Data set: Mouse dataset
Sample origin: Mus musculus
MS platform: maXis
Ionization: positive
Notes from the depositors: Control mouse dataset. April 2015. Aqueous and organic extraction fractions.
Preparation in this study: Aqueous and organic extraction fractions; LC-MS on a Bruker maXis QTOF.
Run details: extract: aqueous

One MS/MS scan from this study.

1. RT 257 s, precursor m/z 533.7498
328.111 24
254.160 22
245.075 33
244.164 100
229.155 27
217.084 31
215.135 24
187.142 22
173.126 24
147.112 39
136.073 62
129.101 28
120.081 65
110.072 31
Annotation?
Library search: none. No formula scored well. Small ions: 147.112 C6H15N2O2+, 120.081 C8H10N+.
